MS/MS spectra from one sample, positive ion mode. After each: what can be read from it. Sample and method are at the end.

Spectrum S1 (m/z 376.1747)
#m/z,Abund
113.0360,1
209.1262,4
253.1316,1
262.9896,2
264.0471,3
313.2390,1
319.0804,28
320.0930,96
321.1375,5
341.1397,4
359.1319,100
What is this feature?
Tentative composition C20H26NO6+. A better scan would help confirm this. Some main peaks are unassigned, so the spectrum may be mixed. RT = 351 s

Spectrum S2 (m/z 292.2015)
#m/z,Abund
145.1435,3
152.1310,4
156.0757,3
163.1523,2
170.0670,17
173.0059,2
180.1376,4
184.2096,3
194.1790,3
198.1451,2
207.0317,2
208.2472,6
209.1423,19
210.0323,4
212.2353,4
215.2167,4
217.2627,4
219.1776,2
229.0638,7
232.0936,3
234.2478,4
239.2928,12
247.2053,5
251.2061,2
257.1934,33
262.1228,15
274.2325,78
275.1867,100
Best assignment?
Tentative composition C16H26N3O2+. A better scan would help confirm this. Some main peaks are unassigned, so the spectrum may be mixed. RT = 335 s

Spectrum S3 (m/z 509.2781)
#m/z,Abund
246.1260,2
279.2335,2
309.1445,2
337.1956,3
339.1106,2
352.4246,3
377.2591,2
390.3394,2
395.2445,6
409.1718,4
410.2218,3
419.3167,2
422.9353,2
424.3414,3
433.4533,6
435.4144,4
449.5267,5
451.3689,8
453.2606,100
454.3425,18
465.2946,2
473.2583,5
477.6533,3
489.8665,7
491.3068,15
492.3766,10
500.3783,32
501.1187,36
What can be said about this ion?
Ion formula C29H43NaO4P+; adduct and structure open. Another ion of the same compound would help confirm this. Some main peaks are unassigned, so the spectrum may be mixed. RT = 327 s

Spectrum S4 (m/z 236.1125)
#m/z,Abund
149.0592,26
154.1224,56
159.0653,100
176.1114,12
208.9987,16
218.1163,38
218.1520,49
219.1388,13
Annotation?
Likely triacetin, CC(=O)OCC(COC(C)=O)OC(C)=O (C9H14O6, [M+NH4]+). RT = 298 s

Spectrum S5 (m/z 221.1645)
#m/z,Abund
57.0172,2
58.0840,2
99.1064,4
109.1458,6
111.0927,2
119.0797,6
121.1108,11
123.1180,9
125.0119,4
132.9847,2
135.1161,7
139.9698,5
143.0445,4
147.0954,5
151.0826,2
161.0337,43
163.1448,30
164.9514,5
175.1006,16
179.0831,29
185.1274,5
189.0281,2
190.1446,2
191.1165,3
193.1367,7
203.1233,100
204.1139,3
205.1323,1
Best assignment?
Tentative composition C13H21N2O+. Some main peaks are unassigned, so the spectrum may be mixed. RT = 301 s

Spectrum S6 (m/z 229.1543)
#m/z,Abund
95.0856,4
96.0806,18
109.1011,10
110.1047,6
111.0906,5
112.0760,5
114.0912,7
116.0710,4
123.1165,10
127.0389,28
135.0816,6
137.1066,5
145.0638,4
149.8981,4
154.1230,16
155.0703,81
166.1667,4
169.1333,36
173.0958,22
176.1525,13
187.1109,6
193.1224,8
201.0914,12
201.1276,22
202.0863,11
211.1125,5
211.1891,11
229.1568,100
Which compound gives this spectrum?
Precursor loses C2H4O2 to 169.1333, C2H5NO2 to 154.1230. Fragments with one fitting formula: 169.1333 C9H17N2O+, 155.0703 C8H11O3+, 154.1230 C9H16NO+, 127.0389 C6H7O3+, 123.1165 C9H15+, 114.0912 C6H12NO+, 109.1011 C8H13+, 96.0806 C6H10N+. No formula scored well. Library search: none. RT = 310 s

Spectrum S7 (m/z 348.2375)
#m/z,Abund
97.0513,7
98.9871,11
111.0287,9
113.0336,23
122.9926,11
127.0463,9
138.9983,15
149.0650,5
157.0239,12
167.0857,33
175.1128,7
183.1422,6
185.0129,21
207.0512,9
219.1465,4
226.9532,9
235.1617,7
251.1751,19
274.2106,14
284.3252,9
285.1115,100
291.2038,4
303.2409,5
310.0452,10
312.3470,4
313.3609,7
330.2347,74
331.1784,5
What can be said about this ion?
Tentative composition C17H34NO6+. A better scan would help confirm this. Some main peaks are unassigned, so the spectrum may be mixed. RT = 298 s

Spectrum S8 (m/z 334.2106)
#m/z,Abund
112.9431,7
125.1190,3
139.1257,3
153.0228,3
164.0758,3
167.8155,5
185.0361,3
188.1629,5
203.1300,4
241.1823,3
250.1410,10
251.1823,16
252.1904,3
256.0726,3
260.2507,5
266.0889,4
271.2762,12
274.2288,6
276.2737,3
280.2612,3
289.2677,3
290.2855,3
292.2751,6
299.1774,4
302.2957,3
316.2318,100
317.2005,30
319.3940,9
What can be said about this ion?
Tentative composition C18H28N3O3+. A better scan would help confirm this. Some main peaks are unassigned, so the spectrum may be mixed. RT = 332 s

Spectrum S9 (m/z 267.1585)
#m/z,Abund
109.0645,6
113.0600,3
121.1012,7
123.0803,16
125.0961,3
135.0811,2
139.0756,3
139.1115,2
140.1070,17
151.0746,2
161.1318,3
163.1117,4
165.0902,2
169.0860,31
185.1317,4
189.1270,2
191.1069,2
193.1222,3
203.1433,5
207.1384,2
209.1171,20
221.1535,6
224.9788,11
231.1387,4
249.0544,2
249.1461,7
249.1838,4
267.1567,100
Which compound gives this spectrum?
Precursor loses 2 H2O to 231.1387, CH2O2 to 221.1535, CH2O2 + H2O to 203.1433, C6H10O4 to 121.1012. Fragments with one fitting formula: 163.1117 C11H15O+, 161.1318 C12H17+, 139.0756 C8H11O2+, 125.0961 C8H13O+, 123.0803 C8H11O+, 121.1012 C9H13+, 113.0600 C6H9O2+, 109.0645 C7H9O+. No formula scored well. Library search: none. RT = 318 s

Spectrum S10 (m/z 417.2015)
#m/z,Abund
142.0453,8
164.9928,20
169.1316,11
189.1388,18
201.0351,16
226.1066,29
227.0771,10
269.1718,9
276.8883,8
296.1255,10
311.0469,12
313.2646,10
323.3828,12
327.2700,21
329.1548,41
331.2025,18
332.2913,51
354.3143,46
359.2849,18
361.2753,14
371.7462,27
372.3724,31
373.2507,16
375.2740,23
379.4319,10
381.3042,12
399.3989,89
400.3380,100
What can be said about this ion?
Precursor loses C3H2O3 to 331.2025. Tentative composition C22H29N2O6+. Another ion of the same compound would help confirm this. Some main peaks are unassigned, so the spectrum may be mixed. RT = 295 s

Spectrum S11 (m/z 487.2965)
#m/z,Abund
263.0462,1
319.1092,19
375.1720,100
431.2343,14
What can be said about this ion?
Precursor loses C4H8 to 431.2343. [M+H]+ of C29H43O4P; best candidate, uncertain: CC(C)(C)c1cc2c(c(C(C)(C)C)c1)OP(=O)(O)Oc1c(cc(C(C)(C)C)cc1C(C)(C)C)C2. Likely class: Organic phosphoric acids and derivatives. Confidence 0.54. RT = 343 s.
Chance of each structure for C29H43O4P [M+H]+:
  CC(C)(C)c1cc2c(c(C(C)(C)C)c1)OP(=O)(O)Oc1c(cc(C(C)(C)C)cc1C(C)(C)C)C2: 54%
  CC(C)(C)c1ccc2c(C(C)(C)C)c1Cc1c(C(C)(C)C)ccc(c1C(C)(C)C)OP(=O)(O)O2: 4%
  COP1(=O)Oc2c(cc(C(C)(C)C)cc2C(C)(C)C)-c2cc(C(C)(C)C)cc(C(C)(C)C)c2O1: 4%
  CC(C)(C)c1cc2c(c(C(C)(C)C)c1)Cc1c(cc(C(C)(C)C)cc1C(C)(C)C)OP(=O)(O)O2: 4%
  none of these: 34%

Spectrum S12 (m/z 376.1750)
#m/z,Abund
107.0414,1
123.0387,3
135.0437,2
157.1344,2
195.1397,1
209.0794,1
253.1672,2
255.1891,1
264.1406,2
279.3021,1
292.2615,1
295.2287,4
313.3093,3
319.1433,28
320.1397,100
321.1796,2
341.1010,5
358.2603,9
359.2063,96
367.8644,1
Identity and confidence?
Tentative composition C20H26NO6+. A better scan would help confirm this. Some main peaks are unassigned, so the spectrum may be mixed. RT = 291 s

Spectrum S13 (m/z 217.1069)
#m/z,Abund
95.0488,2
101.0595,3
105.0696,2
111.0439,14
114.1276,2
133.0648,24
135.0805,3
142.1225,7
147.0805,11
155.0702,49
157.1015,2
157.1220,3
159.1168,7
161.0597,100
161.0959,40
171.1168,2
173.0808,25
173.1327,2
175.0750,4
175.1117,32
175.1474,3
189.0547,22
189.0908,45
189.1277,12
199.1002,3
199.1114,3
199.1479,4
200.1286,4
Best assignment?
Tentative composition C10H17O5+. This spectrum alone may not be enough to confirm it. RT = 295 s

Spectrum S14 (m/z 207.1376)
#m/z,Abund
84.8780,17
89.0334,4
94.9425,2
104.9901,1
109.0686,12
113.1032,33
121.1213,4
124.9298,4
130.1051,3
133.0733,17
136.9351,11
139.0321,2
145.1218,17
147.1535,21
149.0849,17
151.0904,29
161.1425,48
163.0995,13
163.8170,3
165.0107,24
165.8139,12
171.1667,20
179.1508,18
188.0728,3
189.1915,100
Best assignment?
Ion formula C13H19O2+; adduct and structure open. A better scan would help confirm this. Some main peaks are unassigned, so the spectrum may be mixed. RT = 306 s

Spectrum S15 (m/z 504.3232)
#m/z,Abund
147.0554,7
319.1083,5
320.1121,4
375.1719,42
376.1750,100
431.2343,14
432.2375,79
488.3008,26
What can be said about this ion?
Tentative composition C29H47NO4P+. Another ion of the same compound would help confirm this. Some main peaks are unassigned, so the spectrum may be mixed. RT = 345 s

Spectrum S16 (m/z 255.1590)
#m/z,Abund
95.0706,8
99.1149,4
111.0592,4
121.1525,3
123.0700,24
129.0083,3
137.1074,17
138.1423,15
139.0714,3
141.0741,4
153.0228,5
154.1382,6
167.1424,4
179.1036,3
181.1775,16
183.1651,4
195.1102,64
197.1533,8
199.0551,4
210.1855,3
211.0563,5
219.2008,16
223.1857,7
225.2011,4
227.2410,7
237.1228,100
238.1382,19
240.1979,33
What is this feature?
Tentative composition C14H23O4+. A better scan would help confirm this. Some main peaks are unassigned, so the spectrum may be mixed. RT = 323 s

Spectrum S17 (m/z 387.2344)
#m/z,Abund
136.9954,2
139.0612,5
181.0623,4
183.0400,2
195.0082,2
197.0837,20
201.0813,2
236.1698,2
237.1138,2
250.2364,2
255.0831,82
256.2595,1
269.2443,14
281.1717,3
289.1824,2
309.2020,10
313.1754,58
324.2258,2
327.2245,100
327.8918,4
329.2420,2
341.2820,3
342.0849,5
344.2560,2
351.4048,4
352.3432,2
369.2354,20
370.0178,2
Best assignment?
Tentative composition C18H36NaO7+. A better scan would help confirm this. Some main peaks are unassigned, so the spectrum may be mixed. RT = 321 s

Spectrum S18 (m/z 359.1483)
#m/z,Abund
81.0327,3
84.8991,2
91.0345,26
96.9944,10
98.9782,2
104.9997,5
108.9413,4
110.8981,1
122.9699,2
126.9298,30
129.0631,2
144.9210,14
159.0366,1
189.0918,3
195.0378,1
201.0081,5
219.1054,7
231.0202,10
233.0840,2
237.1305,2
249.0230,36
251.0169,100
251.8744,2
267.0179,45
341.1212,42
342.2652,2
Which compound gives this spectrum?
Tentative composition C20H23O6+. Another ion of the same compound would help confirm this. Some main peaks are unassigned, so the spectrum may be mixed. RT = 337 s

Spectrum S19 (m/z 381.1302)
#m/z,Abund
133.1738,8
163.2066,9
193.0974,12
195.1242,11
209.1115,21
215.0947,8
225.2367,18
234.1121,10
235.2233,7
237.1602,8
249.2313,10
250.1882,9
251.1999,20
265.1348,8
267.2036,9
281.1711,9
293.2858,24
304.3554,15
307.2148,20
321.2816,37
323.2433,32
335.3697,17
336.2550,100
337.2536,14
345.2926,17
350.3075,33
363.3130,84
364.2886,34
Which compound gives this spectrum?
Tentative composition C20H22NaO6+. Some main peaks are unassigned, so the spectrum may be mixed. RT = 309 s

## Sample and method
Sample origin: Homo sapiens
Instrument: LTQ Orbitrap Velos
Preparation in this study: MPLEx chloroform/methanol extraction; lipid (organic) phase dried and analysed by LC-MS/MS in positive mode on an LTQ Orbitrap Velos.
Time: 18 hours
Material: Calu-3 2B4 cells
Treatment: MERS-CoV delta4b mutant infection
Method: lipidomics, positive mode
Project: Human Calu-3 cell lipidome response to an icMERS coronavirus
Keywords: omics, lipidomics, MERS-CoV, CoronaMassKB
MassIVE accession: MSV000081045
